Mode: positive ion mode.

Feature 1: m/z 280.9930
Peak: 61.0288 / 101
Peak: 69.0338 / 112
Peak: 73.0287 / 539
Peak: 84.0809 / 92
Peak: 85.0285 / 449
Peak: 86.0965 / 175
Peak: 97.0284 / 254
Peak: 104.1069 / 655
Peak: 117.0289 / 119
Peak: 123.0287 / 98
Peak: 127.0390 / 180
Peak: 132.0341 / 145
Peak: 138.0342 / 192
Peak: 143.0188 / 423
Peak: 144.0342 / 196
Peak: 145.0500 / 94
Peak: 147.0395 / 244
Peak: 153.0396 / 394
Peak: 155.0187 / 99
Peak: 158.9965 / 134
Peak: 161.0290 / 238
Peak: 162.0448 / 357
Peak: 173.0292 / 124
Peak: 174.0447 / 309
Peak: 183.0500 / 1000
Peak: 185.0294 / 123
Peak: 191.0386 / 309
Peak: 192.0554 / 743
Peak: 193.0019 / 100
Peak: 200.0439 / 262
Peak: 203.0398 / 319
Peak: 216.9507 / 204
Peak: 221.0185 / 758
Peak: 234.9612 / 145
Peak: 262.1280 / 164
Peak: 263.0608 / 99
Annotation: Likely inorganic or metal-containing ion. This scan alone may not settle the call. Observed at 0.3 min.

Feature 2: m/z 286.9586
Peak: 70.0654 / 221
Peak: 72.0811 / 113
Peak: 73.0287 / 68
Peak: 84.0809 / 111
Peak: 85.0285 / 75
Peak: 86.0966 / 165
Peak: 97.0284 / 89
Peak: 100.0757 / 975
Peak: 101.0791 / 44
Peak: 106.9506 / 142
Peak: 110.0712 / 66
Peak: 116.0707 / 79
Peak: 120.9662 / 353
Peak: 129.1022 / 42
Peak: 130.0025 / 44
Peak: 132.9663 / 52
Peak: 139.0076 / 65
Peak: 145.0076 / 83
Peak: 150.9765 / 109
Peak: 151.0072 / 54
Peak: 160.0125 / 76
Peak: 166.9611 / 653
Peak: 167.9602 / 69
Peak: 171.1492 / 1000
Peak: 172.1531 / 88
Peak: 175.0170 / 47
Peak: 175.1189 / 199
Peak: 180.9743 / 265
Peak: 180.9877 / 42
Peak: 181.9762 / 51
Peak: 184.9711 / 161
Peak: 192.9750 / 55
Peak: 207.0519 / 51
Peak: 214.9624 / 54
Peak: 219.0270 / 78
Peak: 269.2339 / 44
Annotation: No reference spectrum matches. No formula scored well. Fragments with one fitting formula: 86.0966 C5H12N+, 85.0285 C4H5O2+, 84.0809 C5H10N+, 73.0287 C3H5O2+, 72.0811 C4H10N+, 70.0654 C4H8N+. Often a marker: 86.0966 (leucine or isoleucine immonium), 70.0654 (proline immonium); isomers are possible. Observed at 0.3 min.

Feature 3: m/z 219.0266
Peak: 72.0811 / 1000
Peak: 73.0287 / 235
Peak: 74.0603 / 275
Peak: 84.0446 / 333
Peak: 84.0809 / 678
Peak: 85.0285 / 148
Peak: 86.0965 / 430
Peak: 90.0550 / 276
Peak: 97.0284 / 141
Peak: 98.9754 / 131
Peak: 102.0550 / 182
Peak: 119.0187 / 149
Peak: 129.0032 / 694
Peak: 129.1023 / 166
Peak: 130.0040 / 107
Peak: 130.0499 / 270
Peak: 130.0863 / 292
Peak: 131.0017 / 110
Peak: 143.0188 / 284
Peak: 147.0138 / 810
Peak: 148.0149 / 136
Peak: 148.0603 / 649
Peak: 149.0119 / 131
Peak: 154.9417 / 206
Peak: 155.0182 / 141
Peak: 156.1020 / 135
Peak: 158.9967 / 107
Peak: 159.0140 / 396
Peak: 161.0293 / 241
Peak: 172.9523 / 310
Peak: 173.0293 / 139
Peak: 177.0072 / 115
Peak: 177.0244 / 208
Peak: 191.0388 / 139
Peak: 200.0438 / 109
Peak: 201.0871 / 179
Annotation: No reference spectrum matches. No formula scored well. Fragments with one fitting formula: 130.0499 C5H8NO3+, 102.0550 C4H8NO2+, 90.0550 C3H8NO2+, 85.0285 C4H5O2+, 84.0446 C4H6NO+, 74.0603 C3H8NO+, 73.0287 C3H5O2+. Often a marker: 84.0446 (glutamate or glutamine fragment); isomers are possible. Observed at 0.3 min.

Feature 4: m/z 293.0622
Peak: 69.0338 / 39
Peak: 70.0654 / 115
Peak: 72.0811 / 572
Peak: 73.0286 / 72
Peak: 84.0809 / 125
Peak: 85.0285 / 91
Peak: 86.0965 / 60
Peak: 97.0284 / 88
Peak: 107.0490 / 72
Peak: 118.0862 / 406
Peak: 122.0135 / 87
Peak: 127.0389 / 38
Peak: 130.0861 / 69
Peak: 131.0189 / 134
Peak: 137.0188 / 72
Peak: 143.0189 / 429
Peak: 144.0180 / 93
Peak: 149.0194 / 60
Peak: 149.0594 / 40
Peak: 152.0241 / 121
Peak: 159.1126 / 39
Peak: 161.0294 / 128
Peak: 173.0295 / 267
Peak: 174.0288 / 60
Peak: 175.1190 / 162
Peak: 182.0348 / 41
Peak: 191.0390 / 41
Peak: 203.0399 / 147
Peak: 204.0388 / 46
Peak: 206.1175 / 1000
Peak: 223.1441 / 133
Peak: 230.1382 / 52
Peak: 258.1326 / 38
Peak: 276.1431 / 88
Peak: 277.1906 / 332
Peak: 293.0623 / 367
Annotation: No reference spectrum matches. No formula scored well. Fragments with one fitting formula: 86.0965 C5H12N+, 85.0285 C4H5O2+, 84.0809 C5H10N+, 73.0286 C3H5O2+, 72.0811 C4H10N+, 70.0654 C4H8N+. Observed at 0.3 min.

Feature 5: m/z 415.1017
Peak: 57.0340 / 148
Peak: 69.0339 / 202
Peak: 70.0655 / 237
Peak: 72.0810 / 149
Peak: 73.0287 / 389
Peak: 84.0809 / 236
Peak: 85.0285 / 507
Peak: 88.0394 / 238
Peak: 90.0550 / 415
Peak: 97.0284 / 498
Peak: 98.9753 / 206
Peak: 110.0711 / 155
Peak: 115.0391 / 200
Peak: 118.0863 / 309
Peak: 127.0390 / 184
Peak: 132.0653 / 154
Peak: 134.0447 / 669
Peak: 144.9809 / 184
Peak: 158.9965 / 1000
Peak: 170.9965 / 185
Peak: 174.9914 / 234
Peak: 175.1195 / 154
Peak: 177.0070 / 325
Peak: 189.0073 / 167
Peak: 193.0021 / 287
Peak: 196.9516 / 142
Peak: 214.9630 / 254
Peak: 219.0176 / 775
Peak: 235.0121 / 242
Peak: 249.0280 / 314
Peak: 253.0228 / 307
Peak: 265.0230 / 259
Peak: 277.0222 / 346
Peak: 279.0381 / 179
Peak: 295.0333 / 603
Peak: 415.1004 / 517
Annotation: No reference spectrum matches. No formula scored well. Fragments with one fitting formula: 132.0653 C5H10NO3+, 118.0863 C5H12NO2+, 115.0391 C5H7O3+, 110.0711 C5H8N3+, 90.0550 C3H8NO2+, 88.0394 C3H6NO2+, 85.0285 C4H5O2+, 84.0809 C5H10N+, 73.0287 C3H5O2+, 72.0810 C4H10N+, 70.0655 C4H8N+, 69.0339 C4H5O+, 57.0340 C3H5O+. Often a marker: 110.0711 (histidine immonium), 84.0809 (lysine or pipecolate immonium), 70.0655 (proline immonium); isomers are possible. Observed at 0.3 min.

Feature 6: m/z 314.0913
Peak: 57.0340 / 53 = C3H5O+
Peak: 69.0338 / 80 = C4H5O+
Peak: 70.0654 / 76 = C4H8N+
Peak: 71.0495 / 40 = C4H7O+
Peak: 73.0287 / 125 = C3H5O2+
Peak: 84.0809 / 50 = C5H10N+
Peak: 85.0285 / 95 = C4H5O2+
Peak: 89.0597 / 436 = C4H9O2+
Peak: 97.0284 / 887 = C5H5O2+
Peak: 98.0317 / 53
Peak: 114.0550 / 53 = C5H8NO2+
Peak: 115.0389 / 194 = C5H7O3+
Peak: 123.0441 / 65 = C7H7O2+
Peak: 131.0577 / 43
Peak: 132.0657 / 39
Peak: 133.0495 / 41 = C5H9O4+
Peak: 135.0651 / 135 = C5H11O4+
Peak: 136.0617 / 1000 = C5H6N5+
Peak: 137.0650 / 40
Peak: 143.0162 / 42 = C6H7O2S+
Peak: 148.0755 / 54 = C9H10NO+
Peak: 149.0597 / 115
Peak: 154.0498 / 42 = C7H8NO3+
Peak: 164.0566 / 51 = C6H6N5O+
Peak: 165.0546 / 123
Peak: 182.0805 / 40
Peak: 211.0600 / 65
Peak: 229.0708 / 59 = C11H9N4O2+ loss of H7NO2S
Peak: 250.1075 / 255 = C11H14N4O3+•
Peak: 251.1111 / 43
Peak: 268.1181 / 46
Peak: 278.1019 / 148
Peak: 296.0801 / 39
Peak: 296.1118 / 278
Peak: 297.1151 / 61
Peak: 314.0898 / 103 = C11H16N5O4S+ (precursor)
Annotation: Tentatively 5'-Deoxy-5'-(methylsulfinyl)adenosine, C[S+]([O-])CC1OC(n2cnc3c(N)ncnc32)C(O)C1O or a related isomer (C11H15N5O4S, [M+H]+). Observed at 0.4 min.
Structure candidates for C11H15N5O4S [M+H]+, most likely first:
- 5'-Deoxy-5'-(methylsulfinyl)adenosine, C[S+]([O-])CC1OC(n2cnc3c(N)ncnc32)C(O)C1O: 0.30
- none of these: 0.70

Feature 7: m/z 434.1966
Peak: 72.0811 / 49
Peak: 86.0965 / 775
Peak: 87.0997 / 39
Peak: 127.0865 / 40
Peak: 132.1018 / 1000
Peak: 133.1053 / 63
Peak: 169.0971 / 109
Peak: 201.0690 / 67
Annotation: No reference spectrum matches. Tentative formulas, best first: C18H32N3O7S+ (score 0.10, explains 89%). Fragments with one fitting formula: 86.0965 C5H12N+. Often a marker: 86.0965 (leucine or isoleucine immonium); isomers are possible. Observed at 0.4 min.

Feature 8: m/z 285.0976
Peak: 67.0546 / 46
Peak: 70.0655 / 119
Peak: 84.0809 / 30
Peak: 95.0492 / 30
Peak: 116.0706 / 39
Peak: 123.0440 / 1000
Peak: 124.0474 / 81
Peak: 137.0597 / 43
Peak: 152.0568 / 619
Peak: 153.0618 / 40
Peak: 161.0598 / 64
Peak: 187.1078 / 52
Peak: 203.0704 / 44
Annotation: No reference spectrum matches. No formula scored well. Losses from the precursor: C6H10O5 to 123.0440. Fragments with one fitting formula: 70.0655 C4H8N+. Observed at 0.4 min.

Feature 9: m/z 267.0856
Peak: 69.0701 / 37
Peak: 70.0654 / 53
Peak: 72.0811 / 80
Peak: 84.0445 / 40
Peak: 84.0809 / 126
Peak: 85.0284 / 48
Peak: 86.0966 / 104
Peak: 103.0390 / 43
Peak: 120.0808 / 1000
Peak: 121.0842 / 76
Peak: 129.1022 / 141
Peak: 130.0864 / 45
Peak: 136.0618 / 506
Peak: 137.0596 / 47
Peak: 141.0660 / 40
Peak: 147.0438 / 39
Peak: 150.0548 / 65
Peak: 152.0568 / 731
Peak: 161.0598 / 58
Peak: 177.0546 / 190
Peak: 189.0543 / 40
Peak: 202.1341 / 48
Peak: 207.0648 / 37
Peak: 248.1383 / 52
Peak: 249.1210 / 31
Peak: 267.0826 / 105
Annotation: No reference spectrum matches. No formula scored well. Fragments with one fitting formula: 120.0808 C8H10N+, 86.0966 C5H12N+, 84.0809 C5H10N+, 72.0811 C4H10N+, 70.0654 C4H8N+. Often a marker: 120.0808 (phenylalanine immonium); isomers are possible. Observed at 0.4 min.

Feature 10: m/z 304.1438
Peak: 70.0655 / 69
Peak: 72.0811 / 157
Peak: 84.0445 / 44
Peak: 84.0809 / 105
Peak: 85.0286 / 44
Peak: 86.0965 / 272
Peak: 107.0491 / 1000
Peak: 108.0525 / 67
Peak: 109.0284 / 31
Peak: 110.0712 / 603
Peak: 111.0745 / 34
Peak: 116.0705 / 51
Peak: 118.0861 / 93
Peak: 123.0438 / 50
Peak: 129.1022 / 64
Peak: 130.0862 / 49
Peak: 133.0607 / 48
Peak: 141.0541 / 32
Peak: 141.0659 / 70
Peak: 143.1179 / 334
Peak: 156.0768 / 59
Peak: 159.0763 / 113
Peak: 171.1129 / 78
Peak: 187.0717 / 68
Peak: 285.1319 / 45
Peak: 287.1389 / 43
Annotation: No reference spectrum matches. Tentative formulas, best first: C11H22N5O3S+ (score 0.25, explains 93%). Fragments with one fitting formula: 159.0763 C6H11N2O3+, 141.0659 C6H9N2O2+, 118.0861 C5H12NO2+, 116.0705 C5H10NO2+, 86.0965 C5H12N+, 84.0809 C5H10N+, 72.0811 C4H10N+, 70.0655 C4H8N+. Often a marker: 86.0965 (leucine or isoleucine immonium); isomers are possible. Observed at 0.5 min.

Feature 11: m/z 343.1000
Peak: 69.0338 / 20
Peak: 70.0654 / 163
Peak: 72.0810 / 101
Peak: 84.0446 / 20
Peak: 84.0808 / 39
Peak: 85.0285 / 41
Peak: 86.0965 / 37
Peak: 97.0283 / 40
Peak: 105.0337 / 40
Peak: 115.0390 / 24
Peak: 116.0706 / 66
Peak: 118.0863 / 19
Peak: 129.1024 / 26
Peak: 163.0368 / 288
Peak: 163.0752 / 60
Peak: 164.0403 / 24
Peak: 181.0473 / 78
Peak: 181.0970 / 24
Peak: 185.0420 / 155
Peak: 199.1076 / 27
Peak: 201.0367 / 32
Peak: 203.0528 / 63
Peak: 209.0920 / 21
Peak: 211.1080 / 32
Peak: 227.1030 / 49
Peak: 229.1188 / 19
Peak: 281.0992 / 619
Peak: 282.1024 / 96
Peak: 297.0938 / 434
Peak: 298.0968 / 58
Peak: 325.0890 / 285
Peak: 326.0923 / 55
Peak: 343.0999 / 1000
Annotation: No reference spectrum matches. No formula scored well. Losses from the precursor: H2O to 325.0890, CH2O2 to 297.0938, C6H10O5 to 181.0473, C6H12O6 to 163.0368. Fragments with one fitting formula: 116.0706 C5H10NO2+, 86.0965 C5H12N+, 85.0285 C4H5O2+, 84.0808 C5H10N+, 72.0810 C4H10N+, 70.0654 C4H8N+. Often a marker: 70.0654 (proline immonium); isomers are possible. Observed at 0.5 min.

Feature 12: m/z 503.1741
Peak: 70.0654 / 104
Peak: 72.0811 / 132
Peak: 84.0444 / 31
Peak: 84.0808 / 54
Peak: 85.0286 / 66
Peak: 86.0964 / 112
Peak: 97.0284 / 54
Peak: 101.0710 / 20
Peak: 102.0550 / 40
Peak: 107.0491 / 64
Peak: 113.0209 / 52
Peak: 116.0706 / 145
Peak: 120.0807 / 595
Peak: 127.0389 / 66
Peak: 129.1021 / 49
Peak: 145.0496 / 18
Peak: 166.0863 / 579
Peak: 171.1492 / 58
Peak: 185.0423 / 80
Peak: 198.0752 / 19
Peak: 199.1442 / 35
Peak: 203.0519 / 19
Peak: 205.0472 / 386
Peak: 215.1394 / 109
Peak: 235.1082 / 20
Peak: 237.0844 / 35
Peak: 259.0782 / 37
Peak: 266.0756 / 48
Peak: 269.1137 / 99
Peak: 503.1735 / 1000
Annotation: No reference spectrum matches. No formula scored well. Fragments with one fitting formula: 120.0807 C8H10N+, 116.0706 C5H10NO2+, 102.0550 C4H8NO2+, 86.0964 C5H12N+, 85.0286 C4H5O2+, 84.0808 C5H10N+, 84.0444 C4H6NO+, 72.0811 C4H10N+, 70.0654 C4H8N+. Often a marker: 120.0807 (phenylalanine immonium), 86.0964 (leucine or isoleucine immonium), 70.0654 (proline immonium); isomers are possible. Observed at 0.5 min.

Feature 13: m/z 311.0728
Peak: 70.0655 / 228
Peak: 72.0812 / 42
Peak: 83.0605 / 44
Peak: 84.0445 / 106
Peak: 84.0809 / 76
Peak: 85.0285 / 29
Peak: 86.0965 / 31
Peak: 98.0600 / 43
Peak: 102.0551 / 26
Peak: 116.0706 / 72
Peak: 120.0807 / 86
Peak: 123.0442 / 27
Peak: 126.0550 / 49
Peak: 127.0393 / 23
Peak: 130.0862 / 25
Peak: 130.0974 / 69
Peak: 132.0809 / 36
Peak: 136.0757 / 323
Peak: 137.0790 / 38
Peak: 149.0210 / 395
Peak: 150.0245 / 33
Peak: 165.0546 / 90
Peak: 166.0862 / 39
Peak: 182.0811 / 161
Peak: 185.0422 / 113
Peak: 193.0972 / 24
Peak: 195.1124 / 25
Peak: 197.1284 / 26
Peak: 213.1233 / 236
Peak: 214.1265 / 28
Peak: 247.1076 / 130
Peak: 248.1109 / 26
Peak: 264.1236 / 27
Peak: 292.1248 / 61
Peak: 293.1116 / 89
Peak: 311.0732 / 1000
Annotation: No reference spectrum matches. Tentative formulas, best first: C10H19N2O5S2+ (score 0.21, explains 82%). Losses from the precursor: C6H10O5 to 149.0210. Fragments with one fitting formula: 127.0393 C6H7O3+, 123.0442 C7H7O2+, 102.0551 C4H8NO2+, 86.0965 C5H12N+, 85.0285 C4H5O2+, 84.0809 C5H10N+, 84.0445 C4H6NO+, 83.0605 C4H7N2+, 72.0812 C4H10N+, 70.0655 C4H8N+. Often a marker: 84.0809 (lysine or pipecolate immonium), 84.0445 (glutamate or glutamine fragment), 70.0655 (proline immonium); isomers are possible. Observed at 0.5 min.

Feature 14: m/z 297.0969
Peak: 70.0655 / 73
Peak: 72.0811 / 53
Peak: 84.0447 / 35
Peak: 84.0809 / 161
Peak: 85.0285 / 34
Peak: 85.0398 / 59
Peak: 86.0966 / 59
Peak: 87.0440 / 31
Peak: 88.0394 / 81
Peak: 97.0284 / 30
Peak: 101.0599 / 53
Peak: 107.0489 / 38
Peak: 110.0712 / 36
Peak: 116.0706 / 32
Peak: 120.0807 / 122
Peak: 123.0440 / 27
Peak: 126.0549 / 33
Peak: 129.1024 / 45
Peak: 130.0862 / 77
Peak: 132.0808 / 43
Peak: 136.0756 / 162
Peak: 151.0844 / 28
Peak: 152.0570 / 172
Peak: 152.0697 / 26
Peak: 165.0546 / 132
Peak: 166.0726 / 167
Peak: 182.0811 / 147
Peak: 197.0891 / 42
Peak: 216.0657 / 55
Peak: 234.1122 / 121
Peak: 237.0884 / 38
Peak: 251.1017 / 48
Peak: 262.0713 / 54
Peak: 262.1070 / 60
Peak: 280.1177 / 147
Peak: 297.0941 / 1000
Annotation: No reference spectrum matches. No formula scored well. Losses from the precursor: C5H8O4 to 165.0546. Fragments with one fitting formula: 132.0808 C9H10N+, 129.1024 C6H13N2O+, 120.0807 C8H10N+, 116.0706 C5H10NO2+, 101.0599 C5H9O2+, 88.0394 C3H6NO2+, 87.0440 C4H7O2+, 86.0966 C5H12N+, 85.0398 C3H5N2O+, 85.0285 C4H5O2+, 84.0809 C5H10N+, 84.0447 C4H6NO+, 72.0811 C4H10N+, 70.0655 C4H8N+. Often a marker: 120.0807 (phenylalanine immonium), 86.0966 (leucine or isoleucine immonium), 84.0809 (lysine or pipecolate immonium); isomers are possible. Observed at 0.5 min.

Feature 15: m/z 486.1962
Peak: 120.0808 / 1000 = C8H10N+
Peak: 121.0842 / 110
Peak: 166.0863 / 975 = C9H12NO2+
Peak: 167.0898 / 142
Annotation: Tentative composition C22H32NO11+. This ion alone may not settle the call. Observed at 0.5 min.

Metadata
Species: Mus musculus
MS platform: Q Exactive
Preparation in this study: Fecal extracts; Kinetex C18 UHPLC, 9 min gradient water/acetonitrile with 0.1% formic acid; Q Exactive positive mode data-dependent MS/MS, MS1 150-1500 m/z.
Material: feces
Method: C18 UHPLC, Q Exactive, positive mode
Strain: C57BL/6N
Dataset: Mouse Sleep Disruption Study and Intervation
